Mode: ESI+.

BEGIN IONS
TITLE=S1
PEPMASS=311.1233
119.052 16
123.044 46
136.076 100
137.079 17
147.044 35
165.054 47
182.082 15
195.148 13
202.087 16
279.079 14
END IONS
Likely Glutamyltyrosine, NC(CCC(=O)NC(Cc1ccc(O)cc1)C(=O)O)C(=O)O (C14H18N2O6, [M+H]+). Retention 39 s.
Structure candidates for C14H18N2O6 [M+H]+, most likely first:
- Glutamyltyrosine, NC(CCC(=O)NC(Cc1ccc(O)cc1)C(=O)O)C(=O)O: 79%
- something else: 21%
Annotated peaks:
- 202.087 C12H12NO2+
- 195.148 C11H19N2O+
- 182.082 C9H12NO3+ (*NC(Cc1ccc(O)cc1)C(=O)O)
- 165.054 C9H9O3+ (*C(Cc1ccc(O)cc1)C(=O)O)
- 147.044 C9H7O2+
- 136.076 C8H10NO+ tyrosine immonium
- 123.044 C7H7O2+

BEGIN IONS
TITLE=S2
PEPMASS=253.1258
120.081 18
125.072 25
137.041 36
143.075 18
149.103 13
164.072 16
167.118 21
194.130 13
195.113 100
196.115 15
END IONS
Formula: undetermined. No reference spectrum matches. Retention 45 s.

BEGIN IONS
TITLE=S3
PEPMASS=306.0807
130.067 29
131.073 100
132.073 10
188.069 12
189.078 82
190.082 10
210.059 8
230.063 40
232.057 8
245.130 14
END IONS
Ion formula probably C12H17FNO5S+. Retention 65 s.
Structure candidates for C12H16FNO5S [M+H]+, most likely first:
- CS(=O)(=O)c1ccc(C(O)C(CF)NC(=O)CO)cc1: 32%
- something else: 68%
Annotated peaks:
- 230.063 C10H13FNO2S+ loss of C2H4O3
- 188.069 C11H10NO2+

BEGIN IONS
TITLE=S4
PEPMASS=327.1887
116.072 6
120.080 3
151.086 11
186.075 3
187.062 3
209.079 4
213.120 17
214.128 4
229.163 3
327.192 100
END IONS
Small ions: 116.072 C5H10NO2+. Formula: undetermined. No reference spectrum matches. Retention 69 s.

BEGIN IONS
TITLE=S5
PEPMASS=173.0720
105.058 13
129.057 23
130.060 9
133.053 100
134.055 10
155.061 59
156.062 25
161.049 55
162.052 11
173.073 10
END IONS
Likely calcium adduct ion: CaC6H15NO2+. Retention 83 s.

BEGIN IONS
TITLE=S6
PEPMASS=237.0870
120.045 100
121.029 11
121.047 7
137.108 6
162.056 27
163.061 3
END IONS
Likely 2-[(4-acetamidobenzoyl)amino]acetic acid, CC(=O)Nc1ccc(C(=O)NCC(=O)O)cc1 (C11H12N2O4, [M+H]+). Retention 89 s.
Structure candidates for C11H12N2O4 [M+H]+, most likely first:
- 2-[(4-acetamidobenzoyl)amino]acetic acid, CC(=O)Nc1ccc(C(=O)NCC(=O)O)cc1: 75%
- something else: 25%
Annotated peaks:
- 162.056 C9H8NO2+ (*C(=O)c1ccc(NC(C)=O)cc1)
- 137.108 C8H13N2+ loss of C3O4
- 121.029 C7H5O2+
- 120.045 C7H6NO+

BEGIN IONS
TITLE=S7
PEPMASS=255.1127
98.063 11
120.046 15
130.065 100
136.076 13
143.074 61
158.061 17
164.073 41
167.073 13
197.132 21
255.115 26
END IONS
Ion formula probably C15H15N2O2+. Retention 111 s.
Annotated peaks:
- 255.115 precursor
- 158.061 C10H8NO+ loss of C5H7NO
- 136.076 C8H10NO+
- 130.065 C9H8N+

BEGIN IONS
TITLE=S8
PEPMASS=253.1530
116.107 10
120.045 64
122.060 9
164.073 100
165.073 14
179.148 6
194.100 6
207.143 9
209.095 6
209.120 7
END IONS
Likely formula C13H20N2O3 ([M+H]+, ion C13H21N2O3+). Much of the strong signal is not assigned to this ion. Retention 124 s.

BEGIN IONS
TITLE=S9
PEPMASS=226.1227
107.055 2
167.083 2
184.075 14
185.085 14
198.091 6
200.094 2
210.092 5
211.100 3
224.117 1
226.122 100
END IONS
Neutral losses: C2H4 to 198.091, C3H6 to 184.075. Candidate ion formulas, none certain: C15H16NO+ 0.96. If right, neutral C15H15NO, [M+H]+. Under C15H16NO+: fragments: 210.092 C14H12NO+, 198.091 C13H12NO+, 184.075 C12H10NO+. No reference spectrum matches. Retention 140 s.

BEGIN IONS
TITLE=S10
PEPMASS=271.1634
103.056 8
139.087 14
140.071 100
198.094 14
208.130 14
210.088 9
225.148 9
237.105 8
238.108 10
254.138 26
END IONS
Neutral losses: NH3 to 254.138. Candidate ion formulas, none certain: C13H23N2O4+ 0.81. If right, neutral C13H22N2O4, [M+H]+. Under C13H23N2O4+: peaks explained: 254.138 C13H20NO4+, 140.071 C7H10NO2+, 139.087 C7H11N2O+. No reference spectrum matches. Retention 156 s.

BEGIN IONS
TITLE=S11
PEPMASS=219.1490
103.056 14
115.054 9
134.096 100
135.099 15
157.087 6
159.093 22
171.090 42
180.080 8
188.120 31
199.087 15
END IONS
Ion formula probably C13H19N2O+. Retention 176 s.
Annotated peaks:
- 171.090 C11H11N2+ loss of C2H8O
- 159.093 C10H11N2+ loss of C3H8O
- 134.096 C9H12N+ loss of C4H7NO
- 115.054 C9H7+

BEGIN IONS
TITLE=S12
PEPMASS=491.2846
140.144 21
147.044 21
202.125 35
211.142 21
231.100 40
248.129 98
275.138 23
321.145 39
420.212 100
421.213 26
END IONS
Likely formula C25H38N4O6 ([M+H]+, ion C25H39N4O6+). A better scan would help confirm this. Retention 190 s.
Annotated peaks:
- 420.212 C21H30N3O6+ loss of C4H9N
- 321.145 C16H21N2O5+
- 275.138 C15H19N2O3+
- 248.129 C14H18NO3+
- 231.100 C14H15O3+
- 211.142 C11H19N2O2+
- 147.044 C9H7O2+
- 140.144 C9H18N+

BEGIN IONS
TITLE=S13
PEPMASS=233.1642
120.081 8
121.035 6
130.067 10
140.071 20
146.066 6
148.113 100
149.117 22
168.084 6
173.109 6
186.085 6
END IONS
Ion formula probably C14H21N2O+. Retention 191 s.
Annotated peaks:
- 148.113 C10H14N+ loss of C4H7NO
- 120.081 C8H10N+

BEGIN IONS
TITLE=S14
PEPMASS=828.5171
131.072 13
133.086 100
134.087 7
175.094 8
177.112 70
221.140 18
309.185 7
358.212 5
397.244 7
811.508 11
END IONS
Likely OCCOCCOCCOCCOCCOCCOCCOCCOCCOCCOCCOCCOCCOCCOCCOCCOCCOCCO (C36H74O19, [M+NH4]+). Retention 215 s.
Structure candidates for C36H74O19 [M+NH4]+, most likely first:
- OCCOCCOCCOCCOCCOCCOCCOCCOCCOCCOCCOCCOCCOCCOCCOCCOCCOCCO: 73%
- something else: 27%
Annotated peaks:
- 397.244 C18H37O9+ (*CCOCCOCCOCCOCCOCCOCCOCCOCCO)
- 309.185 C21H25O2+
- 177.112 C8H17O4+ (*CCOCCOCCOCCO)
- 133.086 C6H13O3+ (*CCOCCOCCO)

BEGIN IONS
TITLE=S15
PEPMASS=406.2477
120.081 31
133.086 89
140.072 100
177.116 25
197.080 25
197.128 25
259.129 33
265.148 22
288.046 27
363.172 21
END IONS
Small ions: 140.072 C7H10NO2+, 120.081 C8H10N+. Formula: undetermined. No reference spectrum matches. Retention 216 s.

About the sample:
Source given for the study: animalia
MS platform: maXis
Preparation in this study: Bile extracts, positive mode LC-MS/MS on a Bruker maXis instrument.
Material: bile
Method: positive mode LC-MS/MS, maXis
Title: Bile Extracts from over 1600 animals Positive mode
